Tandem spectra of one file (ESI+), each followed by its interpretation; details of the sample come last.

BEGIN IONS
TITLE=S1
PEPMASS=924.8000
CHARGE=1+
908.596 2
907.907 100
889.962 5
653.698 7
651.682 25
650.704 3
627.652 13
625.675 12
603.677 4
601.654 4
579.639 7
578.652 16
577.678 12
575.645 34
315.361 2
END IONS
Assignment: Tentative composition C59H106NO6+. Retention time: 27.6 min.

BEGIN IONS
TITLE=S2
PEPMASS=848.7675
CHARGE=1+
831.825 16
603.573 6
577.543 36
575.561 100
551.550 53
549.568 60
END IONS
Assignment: The ion is C53H102NO6+. Class: Glycerolipids. A better scan would help confirm this. Retention time: 27.8 min.
Assigned peaks: 603.573 C40H75O3+

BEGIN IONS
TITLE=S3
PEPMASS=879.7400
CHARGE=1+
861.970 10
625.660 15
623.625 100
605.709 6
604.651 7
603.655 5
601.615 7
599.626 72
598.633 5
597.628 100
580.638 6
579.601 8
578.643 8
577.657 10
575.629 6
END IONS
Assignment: The ion is C55H100NaO6+. A better scan would help confirm this. Retention time: 27.8 min.

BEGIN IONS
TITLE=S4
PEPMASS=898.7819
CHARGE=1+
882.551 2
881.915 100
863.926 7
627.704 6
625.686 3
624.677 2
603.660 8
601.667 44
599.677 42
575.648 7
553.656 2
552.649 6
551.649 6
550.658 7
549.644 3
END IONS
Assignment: The ion is C57H104NO6+. A better scan would help confirm this. Some main peaks are unassigned, so the spectrum may be mixed. Retention time: 27.4 min.

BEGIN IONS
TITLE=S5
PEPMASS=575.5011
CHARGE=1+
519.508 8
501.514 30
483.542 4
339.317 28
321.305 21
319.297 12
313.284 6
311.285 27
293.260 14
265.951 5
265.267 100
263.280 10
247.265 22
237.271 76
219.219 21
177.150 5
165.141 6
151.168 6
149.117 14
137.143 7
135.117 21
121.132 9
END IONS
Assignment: Tentative composition C37H67O4+. A better scan would help confirm this. Retention time: 27.7 min.

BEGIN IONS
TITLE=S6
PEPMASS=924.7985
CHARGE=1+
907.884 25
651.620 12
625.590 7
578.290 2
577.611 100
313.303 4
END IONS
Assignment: The ion is C59H106NO6+. A better scan would help confirm this. Retention time: 27.9 min.

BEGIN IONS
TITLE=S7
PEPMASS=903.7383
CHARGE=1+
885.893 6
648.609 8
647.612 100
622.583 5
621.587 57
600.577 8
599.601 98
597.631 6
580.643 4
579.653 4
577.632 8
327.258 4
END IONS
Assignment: The ion is C57H100NaO6+. A better scan would help confirm this. Retention time: 27.7 min.

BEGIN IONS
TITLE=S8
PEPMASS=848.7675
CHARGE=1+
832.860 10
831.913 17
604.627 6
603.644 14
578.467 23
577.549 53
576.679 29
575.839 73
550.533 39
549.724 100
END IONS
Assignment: Tentative composition C53H102NO6+. Retention time: 27.7 min.

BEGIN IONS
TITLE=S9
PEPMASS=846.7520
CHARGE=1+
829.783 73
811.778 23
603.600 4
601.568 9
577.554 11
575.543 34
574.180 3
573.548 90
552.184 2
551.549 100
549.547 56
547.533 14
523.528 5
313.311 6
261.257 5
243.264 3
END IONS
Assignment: The ion is C53H100NO6+. A better scan would help confirm this. Retention time: 27.5 min.

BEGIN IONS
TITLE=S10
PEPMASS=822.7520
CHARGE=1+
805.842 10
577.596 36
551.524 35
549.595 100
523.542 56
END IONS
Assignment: Tentative composition C51H100NO6+. Retention time: 27.7 min.
Assigned peaks: 523.542 C35H71O2+; 549.595 C38H77O+

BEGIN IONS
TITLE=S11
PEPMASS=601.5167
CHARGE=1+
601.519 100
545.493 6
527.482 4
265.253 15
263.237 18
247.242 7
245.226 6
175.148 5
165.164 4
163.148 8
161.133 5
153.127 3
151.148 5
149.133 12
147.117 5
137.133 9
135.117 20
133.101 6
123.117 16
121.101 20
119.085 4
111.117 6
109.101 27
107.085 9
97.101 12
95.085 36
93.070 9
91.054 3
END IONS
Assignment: Likely formula C39H70O5 ([M+H-H2O]+, ion C39H69O4+). Retention time: 27.8 min.
Assigned peaks: 91.054 C7H7+; 93.070 C7H9+; 95.085 C7H11+; 97.101 C7H13+; 107.085 C8H11+; 109.101 C8H13+; 111.117 C8H15+; 119.085 C9H11+; 121.101 C9H13+; 123.117 C9H15+; 133.101 C10H13+; 135.117 C10H15+; 137.133 C10H17+; 147.117 C11H15+; 149.133 C11H17+; 151.148 C11H19+; 153.127 C10H17O+; 161.133 C12H17+; 163.148 C12H19+; 165.164 C12H21+; 175.148 C13H19+; 245.226 C18H29+; 247.242 C18H31+; 263.237 C18H31O+; 265.253 C18H33O+; 527.482 C36H63O2+ loss of C3H6O2; 545.493 C36H65O3+ loss of C3H4O; 601.519 C39H69O4+ (precursor)

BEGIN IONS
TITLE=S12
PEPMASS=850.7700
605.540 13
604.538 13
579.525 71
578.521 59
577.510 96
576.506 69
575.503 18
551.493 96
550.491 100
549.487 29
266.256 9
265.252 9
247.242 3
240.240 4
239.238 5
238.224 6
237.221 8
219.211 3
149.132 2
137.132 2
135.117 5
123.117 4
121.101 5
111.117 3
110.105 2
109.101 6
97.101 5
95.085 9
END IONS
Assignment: Tentative composition C53H102NO6+. The selected precursor is its M+2 isotope peak. Retention time: 27.7 min.

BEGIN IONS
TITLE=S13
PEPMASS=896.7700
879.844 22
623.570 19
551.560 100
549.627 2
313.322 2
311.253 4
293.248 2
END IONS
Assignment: The ion is C57H102NO6+. A better scan would help confirm this. Retention time: 27.5 min.

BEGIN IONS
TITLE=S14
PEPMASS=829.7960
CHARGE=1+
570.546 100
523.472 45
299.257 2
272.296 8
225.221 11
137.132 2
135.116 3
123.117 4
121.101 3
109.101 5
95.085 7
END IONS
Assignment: By mass alone: 109.101 C8H13+, 95.085 C7H11+. Retention time: 27.8 min.

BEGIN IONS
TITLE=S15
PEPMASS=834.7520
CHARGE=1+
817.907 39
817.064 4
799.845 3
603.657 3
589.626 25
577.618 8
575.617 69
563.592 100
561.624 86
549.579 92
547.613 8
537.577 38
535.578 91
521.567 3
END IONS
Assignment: Tentative composition C52H100NO6+. Retention time: 27.5 min.

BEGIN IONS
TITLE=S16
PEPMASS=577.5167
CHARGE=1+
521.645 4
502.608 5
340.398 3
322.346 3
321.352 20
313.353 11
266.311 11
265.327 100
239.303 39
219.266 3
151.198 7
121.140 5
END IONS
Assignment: The ion is C37H69O4+. A better scan would help confirm this. Retention time: 27.7 min.

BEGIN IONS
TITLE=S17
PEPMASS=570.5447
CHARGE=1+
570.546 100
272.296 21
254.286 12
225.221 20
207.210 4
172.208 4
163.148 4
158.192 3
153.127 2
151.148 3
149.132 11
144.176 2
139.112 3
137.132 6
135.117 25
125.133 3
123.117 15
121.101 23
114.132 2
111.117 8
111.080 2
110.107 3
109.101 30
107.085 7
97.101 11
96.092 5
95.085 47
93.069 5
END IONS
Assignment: Candidate ion formulas, none certain: C35H72NO4+ (82% of fragment height). Under C35H72NO4+: fragments: 225.221 C15H29O+, 207.210 C15H27+, 163.148 C12H19+, 153.127 C10H17O+, 151.148 C11H19+, 149.132 C11H17+, 139.112 C9H15O+, 137.132 C10H17+, 135.117 C10H15+, 125.133 C9H17+, 123.117 C9H15+, 121.101 C9H13+, 111.117 C8H15+, 111.080 C7H11O+, 109.101 C8H13+, 107.085 C8H11+, 97.101 C7H13+, 95.085 C7H11+, 93.069 C7H9+. Retention time: 27.8 min.

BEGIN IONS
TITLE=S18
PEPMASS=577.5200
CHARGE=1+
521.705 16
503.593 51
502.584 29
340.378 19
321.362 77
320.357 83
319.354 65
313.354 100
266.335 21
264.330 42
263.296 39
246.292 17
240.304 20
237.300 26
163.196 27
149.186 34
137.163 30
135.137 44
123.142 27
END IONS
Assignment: The ion is C37H69O4+. A better scan would help confirm this. Retention time: 27.8 min.

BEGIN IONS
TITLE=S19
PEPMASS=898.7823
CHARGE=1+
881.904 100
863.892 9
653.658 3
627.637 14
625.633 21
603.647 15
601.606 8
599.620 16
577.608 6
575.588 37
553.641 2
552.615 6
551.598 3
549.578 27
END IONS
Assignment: Tentative composition C57H104NO6+. Retention time: 27.5 min.

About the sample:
Organism or sample type: Homo sapiens
Instrument: LTQ Velos ETD
Study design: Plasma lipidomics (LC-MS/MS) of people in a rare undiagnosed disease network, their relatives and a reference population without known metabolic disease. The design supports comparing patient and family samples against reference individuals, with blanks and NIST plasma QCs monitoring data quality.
Method: LC-MS/MS lipidomics positive mode
Material: blood plasma
Clinical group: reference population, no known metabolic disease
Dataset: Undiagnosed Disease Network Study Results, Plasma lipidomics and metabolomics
